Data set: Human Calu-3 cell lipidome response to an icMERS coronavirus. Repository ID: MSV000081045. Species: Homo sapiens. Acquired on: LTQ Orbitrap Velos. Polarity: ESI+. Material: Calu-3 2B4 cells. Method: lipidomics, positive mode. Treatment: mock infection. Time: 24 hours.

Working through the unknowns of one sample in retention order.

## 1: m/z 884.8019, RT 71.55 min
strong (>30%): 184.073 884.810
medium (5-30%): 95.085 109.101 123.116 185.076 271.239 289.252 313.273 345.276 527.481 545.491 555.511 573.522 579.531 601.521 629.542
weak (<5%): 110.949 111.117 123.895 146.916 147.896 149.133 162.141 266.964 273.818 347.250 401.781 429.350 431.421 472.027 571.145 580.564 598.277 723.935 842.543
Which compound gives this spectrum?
Small ions: 149.133 C11H17+, 111.117 C8H15+, 109.101 C8H13+, 95.085 C7H11+.

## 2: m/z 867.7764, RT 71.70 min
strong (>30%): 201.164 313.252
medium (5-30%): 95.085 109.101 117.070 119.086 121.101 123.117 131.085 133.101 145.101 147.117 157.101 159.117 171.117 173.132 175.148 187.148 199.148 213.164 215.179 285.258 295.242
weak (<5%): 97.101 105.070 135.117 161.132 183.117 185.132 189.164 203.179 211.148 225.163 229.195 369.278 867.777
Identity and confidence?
Tentative composition C57H103O5+.
Peak formulas, by exact mass: 95.085: C7H11+; 97.101: C7H13+; 105.070: C8H9+; 109.101: C8H13+; 117.070: C9H9+; 119.086: C9H11+; 121.101: C9H13+; 123.117: C9H15+; 131.085: C10H11+; 133.101: C10H13+; 135.117: C10H15+; 145.101: C11H13+; 147.117: C11H15+; 157.101: C12H13+; 159.117: C12H15+; 161.132: C12H17+; 171.117: C13H15+; 173.132: C13H17+; 175.148: C13H19+; 185.132: C14H17+; 187.148: C14H19+; 189.164: C14H21+; 199.148: C15H19+; 201.164: C15H21+; 203.179: C15H23+; 211.148: C16H19+; 213.164: C16H21+; 215.179: C16H23+; 225.163: C17H21+; 229.195: C17H25+; 285.258: C21H33+; 295.242: C22H31+; 313.252: C22H33O+; 369.278: C25H37O2+; 867.777: C57H103O5+ precursor

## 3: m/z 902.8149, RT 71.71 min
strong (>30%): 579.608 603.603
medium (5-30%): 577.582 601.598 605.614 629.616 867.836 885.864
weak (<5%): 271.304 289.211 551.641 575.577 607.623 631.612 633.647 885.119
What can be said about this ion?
Composition C57H108NO6+; not identified further. This scan alone may not settle the call.

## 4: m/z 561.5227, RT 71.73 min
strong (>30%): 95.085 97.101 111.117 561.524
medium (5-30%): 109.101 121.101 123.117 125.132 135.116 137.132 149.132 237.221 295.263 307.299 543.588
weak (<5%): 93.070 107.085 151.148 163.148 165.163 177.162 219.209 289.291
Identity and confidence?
Tentative formulas, best first: C37H69O3+, score 0.86. Under C37H69O3+: peaks explained: 307.299 C21H39O+, 295.263 C19H35O2+, 237.221 C16H29O+, 163.148 C12H19+, 151.148 C11H19+, 149.132 C11H17+, 137.132 C10H17+, 135.116 C10H15+, 125.132 C9H17+, 123.117 C9H15+, 121.101 C9H13+, 111.117 C8H15+, 109.101 C8H13+, 97.101 C7H13+, 95.085 C7H11+.

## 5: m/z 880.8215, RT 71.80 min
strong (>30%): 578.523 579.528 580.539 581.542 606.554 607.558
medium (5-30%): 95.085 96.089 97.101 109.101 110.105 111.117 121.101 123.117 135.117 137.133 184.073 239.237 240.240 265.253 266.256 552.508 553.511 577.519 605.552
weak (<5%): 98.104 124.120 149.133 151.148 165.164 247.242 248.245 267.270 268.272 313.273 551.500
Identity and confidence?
Tentative composition C55H108NO6+. What was isolated is the M+2 isotope of that ion.

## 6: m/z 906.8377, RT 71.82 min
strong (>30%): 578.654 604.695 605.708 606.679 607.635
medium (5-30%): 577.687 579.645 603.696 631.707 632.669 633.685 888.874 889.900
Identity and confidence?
Tentative composition C57H110NO6+. What was isolated is the M+2 isotope of that ion.

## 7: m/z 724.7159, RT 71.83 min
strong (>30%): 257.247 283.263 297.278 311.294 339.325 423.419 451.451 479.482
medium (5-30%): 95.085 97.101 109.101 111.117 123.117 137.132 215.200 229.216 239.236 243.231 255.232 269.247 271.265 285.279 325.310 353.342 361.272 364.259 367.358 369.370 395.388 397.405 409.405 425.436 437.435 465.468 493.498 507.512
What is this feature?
Tentative composition C46H94NO4+.
Peak formulas, by exact mass: 95.085: C7H11+; 97.101: C7H13+; 109.101: C8H13+; 111.117: C8H15+; 123.117: C9H15+; 137.132: C10H17+; 215.200: C13H27O2+; 229.216: C14H29O2+; 239.236: C16H31O+; 243.231: C15H31O2+; 255.232: C16H31O2+; 257.247: C16H33O2+; 269.247: C17H33O2+; 283.263: C18H35O2+; 285.279: C18H37O2+; 297.278: C19H37O2+; 311.294: C20H39O2+; 325.310: C21H41O2+; 339.325: C22H43O2+; 353.342: C23H45O2+; 367.358: C24H47O2+; 395.388: C26H51O2+; 397.405: C26H53O2+; 409.405: C27H53O2+; 423.419: C28H55O2+; 425.436: C28H57O2+; 437.435: C29H57O2+; 451.451: C30H59O2+; 465.468: C31H61O2+; 479.482: C32H63O2+; 493.498: C33H65O2+; 507.512: C34H67O2+

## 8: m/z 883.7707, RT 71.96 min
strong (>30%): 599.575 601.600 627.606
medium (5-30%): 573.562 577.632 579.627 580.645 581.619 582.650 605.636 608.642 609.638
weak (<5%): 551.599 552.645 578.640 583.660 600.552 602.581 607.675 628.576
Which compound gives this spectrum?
Ion C55H104NaO6+, likely [M+Na]+ of C55H104O6; structure open. Class: Glycerolipids. This scan alone may not settle the call.
Peak formulas, by exact mass: 573.562: C39H73O2+
